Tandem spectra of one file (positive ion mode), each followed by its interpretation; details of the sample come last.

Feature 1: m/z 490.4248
147.0438 34 C9H7O2+
165.0549 100 C9H9O3+
166.0578 7
473.3988 35 C31H53O3+ (NH3 lost)
474.4019 6
Assignment: [M+NH4]+ of C31H52O3; a weak lead is docosyl 3-(4-hydroxyphenyl)prop-2-enoate, CCCCCCCCCCCCCCCCCCCCCCOC(=O)C=Cc1ccc(O)cc1 or something close to it. Class: Cinnamic acids and derivatives. (p = 0.50). Retention time: 1114 s.
Structure candidates for C31H52O3 [M+NH4]+, most likely first: docosyl 3-(4-hydroxyphenyl)prop-2-enoate, CCCCCCCCCCCCCCCCCCCCCCOC(=O)C=Cc1ccc(O)cc1 50%; none of these 50%

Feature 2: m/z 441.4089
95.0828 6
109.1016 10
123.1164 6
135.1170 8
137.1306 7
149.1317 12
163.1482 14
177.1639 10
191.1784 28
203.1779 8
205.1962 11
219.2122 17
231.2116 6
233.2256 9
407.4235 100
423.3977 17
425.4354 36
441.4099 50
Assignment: The ion is C31H53O+. Retention time: 1112 s.

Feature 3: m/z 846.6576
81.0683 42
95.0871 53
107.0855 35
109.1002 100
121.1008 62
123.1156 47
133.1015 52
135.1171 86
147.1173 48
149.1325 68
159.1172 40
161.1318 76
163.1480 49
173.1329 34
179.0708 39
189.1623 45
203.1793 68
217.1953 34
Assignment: Low-mass fragments fit 163.1480 C12H19+, 107.0855 C8H11+. No formula scored well. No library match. Retention time: 1112 s.

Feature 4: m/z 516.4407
147.0441 54 C9H7O2+
165.0547 100 C9H9O3+
166.0578 5
499.4140 31 C33H55O3+ (NH3 lost)
500.4181 7
Assignment: Likely formula C33H54O3 ([M+NH4]+, ion C33H58NO3+). (p = 0.81). Retention time: 1116 s.

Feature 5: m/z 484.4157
95.0852 18 C7H11+
107.0853 13 C8H11+
109.1008 29 C8H13+
121.1008 22
123.1164 25
135.1168 25
137.1320 15 C10H17+
149.1326 100
161.1318 15
163.1482 43 C12H19+
177.1271 20 C12H17O+
177.1630 29 C13H21+
189.1638 16 C14H21+
191.1796 24 C14H23+
195.1382 84 C12H19O2+
203.1799 28 C15H23+
217.1952 47 C16H25+
273.2582 97
Assignment: Ion formula probably C32H54NO2+. (p = 0.74). Retention time: 1111 s.

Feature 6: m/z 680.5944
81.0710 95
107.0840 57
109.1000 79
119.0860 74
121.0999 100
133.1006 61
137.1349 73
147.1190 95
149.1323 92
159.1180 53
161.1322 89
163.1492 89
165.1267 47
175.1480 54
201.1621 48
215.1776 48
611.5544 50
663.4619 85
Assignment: Low-mass fragments fit 165.1267 C11H17O+. No formula scored well. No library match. Retention time: 1118 s.

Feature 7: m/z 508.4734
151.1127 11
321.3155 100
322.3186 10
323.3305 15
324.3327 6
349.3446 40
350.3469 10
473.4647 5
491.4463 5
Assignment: Ranked ion formulas (unconfirmed): C32H62NO3+ 0.70. Assuming C32H62NO3+: main product ions: 491.4463 C32H59O3+, 349.3446 C24H45O+, 323.3305 C22H43O+, 321.3155 C22H41O+. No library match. Retention time: 1117 s.

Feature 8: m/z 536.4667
107.0865 4
121.1005 6
135.1157 12
149.1330 10
159.1171 5 C12H15+
163.1475 5 C12H19+
259.2051 8 C18H27O+
291.2317 100 C19H31O2+
291.2747 5
292.2336 10
Assignment: [M+NH4]+ of C33H58O4; a weak lead is 8-pentadecanoyloxyoctadeca-9,12,15-trienoic acid, CCC=CCC=CCC=CC(CCCCCCC(=O)O)OC(=O)CCCCCCCCCCCCCC or something close to it. (p = 0.50). Retention time: 1111 s.

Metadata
Organism or sample type: Euphorbia hirta
Acquired on: Maxis II q-TOF
Preparation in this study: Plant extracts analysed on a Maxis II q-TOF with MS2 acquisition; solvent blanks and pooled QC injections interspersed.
Dataset: Various plant parts
